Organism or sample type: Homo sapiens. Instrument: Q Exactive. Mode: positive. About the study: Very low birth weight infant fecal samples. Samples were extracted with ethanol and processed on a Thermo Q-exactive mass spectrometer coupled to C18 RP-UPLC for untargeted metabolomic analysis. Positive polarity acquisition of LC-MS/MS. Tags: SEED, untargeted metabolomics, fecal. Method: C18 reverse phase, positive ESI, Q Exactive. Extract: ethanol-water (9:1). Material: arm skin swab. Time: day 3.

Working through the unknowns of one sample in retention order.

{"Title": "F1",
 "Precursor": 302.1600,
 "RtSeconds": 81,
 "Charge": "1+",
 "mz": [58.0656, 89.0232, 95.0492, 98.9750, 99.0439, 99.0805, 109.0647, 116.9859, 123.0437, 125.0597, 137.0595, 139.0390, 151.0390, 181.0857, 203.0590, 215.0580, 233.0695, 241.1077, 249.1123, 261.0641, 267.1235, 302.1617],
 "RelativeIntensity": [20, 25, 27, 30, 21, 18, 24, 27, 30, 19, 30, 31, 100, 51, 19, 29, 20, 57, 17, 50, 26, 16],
 "annotation": ["C3H8N+", "C3H5O3+", "C6H7O+", "", "C5H7O2+", "C6H11O+", "C7H9O+", "", "C7H7O2+", "C7H9O2+", "C8H9O2+", "C7H7O3+", "C8H7O3+", "C10H13O3+", "", "", "", "C12H17O5+ loss of C2H7NO", "C14H17O4+ loss of 2 H2O + NH3", "", "C14H19O5+ loss of H2O + NH3", "C14H24NO6+ precursor"]}
ID: Ion formula probably C14H24NO6+.

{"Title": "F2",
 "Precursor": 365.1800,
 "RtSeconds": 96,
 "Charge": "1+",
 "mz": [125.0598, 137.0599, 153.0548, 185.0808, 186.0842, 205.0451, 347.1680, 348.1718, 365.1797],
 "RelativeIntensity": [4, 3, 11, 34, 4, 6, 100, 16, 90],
 "annotation": ["", "", "C8H9O3+", "C9H13O4+", "", "", "C16H27O8+ loss of H2O", "", "C16H29O9+ precursor"]}
ID: Ion formula probably C16H29O9+. This ion alone may not settle the call.

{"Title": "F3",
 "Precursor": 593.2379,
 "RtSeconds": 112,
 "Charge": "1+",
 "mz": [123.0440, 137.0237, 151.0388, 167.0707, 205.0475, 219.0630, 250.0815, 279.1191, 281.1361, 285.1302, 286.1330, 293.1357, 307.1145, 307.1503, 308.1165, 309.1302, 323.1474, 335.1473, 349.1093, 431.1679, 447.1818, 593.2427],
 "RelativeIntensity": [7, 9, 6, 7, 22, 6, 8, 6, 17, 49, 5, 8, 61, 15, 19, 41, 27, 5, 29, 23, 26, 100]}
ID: Losses from the precursor: C6H10O4 to 447.1818. Tentative formulas, best first: C31H38NaO10+ (100% of fragment height). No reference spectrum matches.

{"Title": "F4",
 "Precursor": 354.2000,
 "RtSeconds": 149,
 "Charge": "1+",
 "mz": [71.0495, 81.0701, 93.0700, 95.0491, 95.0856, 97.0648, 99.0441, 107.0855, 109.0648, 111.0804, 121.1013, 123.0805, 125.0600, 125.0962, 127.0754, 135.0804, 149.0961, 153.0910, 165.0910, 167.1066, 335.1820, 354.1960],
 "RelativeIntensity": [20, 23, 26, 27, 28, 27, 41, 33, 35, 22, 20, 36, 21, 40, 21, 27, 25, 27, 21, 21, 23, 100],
 "annotation": ["C4H7O+", "C6H9+", "C7H9+", "C6H7O+", "C7H11+", "C6H9O+", "C5H7O2+", "C8H11+", "C7H9O+", "C7H11O+", "", "", "C7H9O2+", "", "C7H11O2+", "C9H11O+", "C10H13O+", "C9H13O2+", "C10H13O2+", "C10H15O2+", "", "C15H29N3NaO5+ precursor"]}
ID: Ion formula probably C15H29N3NaO5+. This spectrum alone may not be enough to confirm it.

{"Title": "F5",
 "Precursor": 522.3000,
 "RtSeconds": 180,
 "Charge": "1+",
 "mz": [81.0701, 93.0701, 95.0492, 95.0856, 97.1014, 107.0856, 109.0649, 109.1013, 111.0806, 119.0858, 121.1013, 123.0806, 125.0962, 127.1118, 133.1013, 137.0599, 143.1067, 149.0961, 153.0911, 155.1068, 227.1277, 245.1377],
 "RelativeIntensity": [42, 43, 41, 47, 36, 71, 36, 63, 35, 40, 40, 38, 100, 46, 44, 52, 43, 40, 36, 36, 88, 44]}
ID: By mass alone: 119.0858 C9H11+, 109.1013 C8H13+, 107.0856 C8H11+, 97.1014 C7H13+, 95.0856 C7H11+, 93.0701 C7H9+, 81.0701 C6H9+. No formula scored well. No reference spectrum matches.

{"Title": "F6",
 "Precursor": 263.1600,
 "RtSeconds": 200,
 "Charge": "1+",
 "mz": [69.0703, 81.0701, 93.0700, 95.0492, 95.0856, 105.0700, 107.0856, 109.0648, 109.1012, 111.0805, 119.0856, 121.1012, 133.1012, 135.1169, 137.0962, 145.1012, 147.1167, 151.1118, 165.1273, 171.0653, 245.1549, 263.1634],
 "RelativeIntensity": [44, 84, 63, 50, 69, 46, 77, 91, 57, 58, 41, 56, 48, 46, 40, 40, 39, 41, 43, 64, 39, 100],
 "annotation": ["C5H9+", "C6H9+", "C7H9+", "C6H7O+", "C7H11+", "C8H9+", "C8H11+", "C7H9O+", "C8H13+", "C7H11O+", "C9H11+", "", "", "C10H15+", "C9H13O+", "C11H13+", "C11H15+", "C10H15O+", "C11H17O+ loss of C3H7NaO2", "", "", "C14H24NaO3+ precursor"]}
ID: Ion formula probably C14H24NaO3+. This spectrum alone may not be enough to confirm it.

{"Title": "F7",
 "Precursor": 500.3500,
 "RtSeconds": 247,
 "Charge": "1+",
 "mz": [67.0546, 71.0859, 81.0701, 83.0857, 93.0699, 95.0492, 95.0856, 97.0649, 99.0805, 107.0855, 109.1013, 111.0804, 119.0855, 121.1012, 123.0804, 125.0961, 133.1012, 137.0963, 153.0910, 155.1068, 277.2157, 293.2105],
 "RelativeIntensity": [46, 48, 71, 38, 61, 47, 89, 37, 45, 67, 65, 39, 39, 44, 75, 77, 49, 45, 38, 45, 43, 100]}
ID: By mass alone: 119.0855 C9H11+, 109.1013 C8H13+, 107.0855 C8H11+, 95.0856 C7H11+, 93.0699 C7H9+, 83.0857 C6H11+, 81.0701 C6H9+, 71.0859 C5H11+, 67.0546 C5H7+. Tentative formulas, best first: C27H51NO5P+ (100% of fragment height). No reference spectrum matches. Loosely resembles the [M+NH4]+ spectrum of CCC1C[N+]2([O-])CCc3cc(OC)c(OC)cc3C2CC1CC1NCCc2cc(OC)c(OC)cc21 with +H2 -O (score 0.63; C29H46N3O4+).

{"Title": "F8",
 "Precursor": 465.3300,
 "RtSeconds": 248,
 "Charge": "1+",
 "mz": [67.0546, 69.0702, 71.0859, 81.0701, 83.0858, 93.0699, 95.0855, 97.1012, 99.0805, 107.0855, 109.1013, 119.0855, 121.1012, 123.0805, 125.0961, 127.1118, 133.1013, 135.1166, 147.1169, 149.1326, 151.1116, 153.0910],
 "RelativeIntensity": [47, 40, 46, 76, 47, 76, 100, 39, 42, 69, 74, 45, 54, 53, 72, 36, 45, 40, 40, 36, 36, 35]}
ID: By mass alone: 149.1326 C11H17+, 147.1169 C11H15+, 135.1166 C10H15+, 119.0855 C9H11+, 109.1013 C8H13+, 107.0855 C8H11+, 97.1012 C7H13+, 95.0855 C7H11+, 93.0699 C7H9+, 83.0858 C6H11+, 81.0701 C6H9+, 71.0859 C5H11+, 69.0702 C5H9+, 67.0546 C5H7+. Tentative formulas, best first: C26H45N2O5+ (100% of fragment height). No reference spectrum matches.

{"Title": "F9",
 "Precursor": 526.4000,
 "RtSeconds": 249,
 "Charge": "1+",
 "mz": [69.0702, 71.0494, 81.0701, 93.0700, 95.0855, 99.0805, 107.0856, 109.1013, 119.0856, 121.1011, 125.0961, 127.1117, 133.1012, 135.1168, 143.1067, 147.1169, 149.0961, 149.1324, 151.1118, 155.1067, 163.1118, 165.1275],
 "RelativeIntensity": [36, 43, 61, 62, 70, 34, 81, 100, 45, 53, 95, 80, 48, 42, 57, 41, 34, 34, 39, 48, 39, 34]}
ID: By mass alone: 149.1324 C11H17+, 147.1169 C11H15+, 135.1168 C10H15+, 119.0856 C9H11+, 109.1013 C8H13+, 107.0856 C8H11+, 95.0855 C7H11+, 93.0700 C7H9+, 81.0701 C6H9+, 69.0702 C5H9+. Tentative formulas, best first: C30H57NO4P+ (100% of fragment height). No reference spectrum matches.

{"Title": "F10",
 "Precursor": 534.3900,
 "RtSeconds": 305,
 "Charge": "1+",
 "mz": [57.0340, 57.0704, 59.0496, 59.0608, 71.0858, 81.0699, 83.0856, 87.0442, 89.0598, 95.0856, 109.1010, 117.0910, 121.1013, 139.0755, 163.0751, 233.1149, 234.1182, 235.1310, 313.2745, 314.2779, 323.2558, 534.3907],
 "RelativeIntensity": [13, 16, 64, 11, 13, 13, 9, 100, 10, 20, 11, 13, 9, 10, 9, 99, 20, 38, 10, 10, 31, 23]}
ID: By mass alone: 109.1010 C8H13+, 95.0856 C7H11+, 89.0598 C4H9O2+, 87.0442 C4H7O2+, 83.0856 C6H11+, 81.0699 C6H9+, 71.0858 C5H11+, 59.0608 C2H7N2+, 59.0496 C3H7O+, 57.0704 C4H9+, 57.0340 C3H5O+. Tentative formulas, best first: C30H52N3O5+ (95% of fragment height). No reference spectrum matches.

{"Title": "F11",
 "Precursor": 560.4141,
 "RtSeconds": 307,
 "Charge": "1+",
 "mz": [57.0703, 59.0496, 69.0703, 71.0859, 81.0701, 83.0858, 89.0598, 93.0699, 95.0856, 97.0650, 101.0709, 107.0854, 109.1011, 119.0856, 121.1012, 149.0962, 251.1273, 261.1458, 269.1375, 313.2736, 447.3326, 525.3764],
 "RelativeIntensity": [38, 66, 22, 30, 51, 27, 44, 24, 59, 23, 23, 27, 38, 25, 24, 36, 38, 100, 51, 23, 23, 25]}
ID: Losses from the precursor: H2O + NH3 to 525.3764. By mass alone: 119.0856 C9H11+, 109.1011 C8H13+, 107.0854 C8H11+, 101.0709 C4H9N2O+, 95.0856 C7H11+, 93.0699 C7H9+, 89.0598 C4H9O2+, 83.0858 C6H11+, 81.0701 C6H9+, 71.0859 C5H11+, 69.0703 C5H9+, 59.0496 C3H7O+, 57.0703 C4H9+. Commonly read as 89.0598 (polyethylene glycol unit), though other structures fit. No formula scored well. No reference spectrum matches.

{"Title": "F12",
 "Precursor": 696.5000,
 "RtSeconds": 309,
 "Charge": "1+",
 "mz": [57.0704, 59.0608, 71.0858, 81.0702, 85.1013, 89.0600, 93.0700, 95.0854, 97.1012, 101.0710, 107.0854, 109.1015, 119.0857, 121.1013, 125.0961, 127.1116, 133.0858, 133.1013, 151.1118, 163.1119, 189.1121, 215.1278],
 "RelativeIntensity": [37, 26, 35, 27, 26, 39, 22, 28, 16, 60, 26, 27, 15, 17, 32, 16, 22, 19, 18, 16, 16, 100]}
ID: By mass alone: 119.0857 C9H11+, 109.1015 C8H13+, 107.0854 C8H11+, 101.0710 C4H9N2O+, 97.1012 C7H13+, 95.0854 C7H11+, 93.0700 C7H9+, 89.0600 C4H9O2+, 85.1013 C6H13+, 81.0702 C6H9+, 71.0858 C5H11+, 59.0608 C2H7N2+, 57.0704 C4H9+. Commonly read as 89.0600 (polyethylene glycol unit), though other structures fit. No formula scored well. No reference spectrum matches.

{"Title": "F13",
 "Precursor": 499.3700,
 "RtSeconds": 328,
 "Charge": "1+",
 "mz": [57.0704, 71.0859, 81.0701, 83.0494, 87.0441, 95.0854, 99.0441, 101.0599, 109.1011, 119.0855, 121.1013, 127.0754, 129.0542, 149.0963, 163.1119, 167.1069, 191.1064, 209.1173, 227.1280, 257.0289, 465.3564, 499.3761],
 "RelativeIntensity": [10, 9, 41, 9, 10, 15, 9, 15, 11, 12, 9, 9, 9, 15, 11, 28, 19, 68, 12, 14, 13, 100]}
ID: By mass alone: 119.0855 C9H11+, 109.1011 C8H13+, 95.0854 C7H11+, 87.0441 C4H7O2+, 81.0701 C6H9+, 71.0859 C5H11+, 57.0704 C4H9+. No formula scored well. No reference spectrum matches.

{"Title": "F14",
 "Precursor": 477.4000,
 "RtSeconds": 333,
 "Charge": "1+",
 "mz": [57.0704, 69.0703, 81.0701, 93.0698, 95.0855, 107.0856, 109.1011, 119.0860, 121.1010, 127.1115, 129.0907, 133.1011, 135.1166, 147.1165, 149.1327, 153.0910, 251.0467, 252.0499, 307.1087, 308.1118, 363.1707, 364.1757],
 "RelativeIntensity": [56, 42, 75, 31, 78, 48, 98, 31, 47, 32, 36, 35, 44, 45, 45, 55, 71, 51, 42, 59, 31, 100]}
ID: By mass alone: 149.1327 C11H17+, 147.1165 C11H15+, 135.1166 C10H15+, 119.0860 C9H11+, 109.1011 C8H13+, 107.0856 C8H11+, 95.0855 C7H11+, 93.0698 C7H9+, 81.0701 C6H9+, 69.0703 C5H9+, 57.0704 C4H9+. No formula scored well. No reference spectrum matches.

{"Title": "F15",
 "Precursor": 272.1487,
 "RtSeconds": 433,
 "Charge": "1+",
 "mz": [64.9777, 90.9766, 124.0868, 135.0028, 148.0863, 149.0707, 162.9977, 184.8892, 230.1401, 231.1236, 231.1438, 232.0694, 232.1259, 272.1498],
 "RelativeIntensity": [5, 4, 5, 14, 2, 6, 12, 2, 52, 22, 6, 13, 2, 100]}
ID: Tentative formulas, best first: C13H22NO5+ (31% of fragment height). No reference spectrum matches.
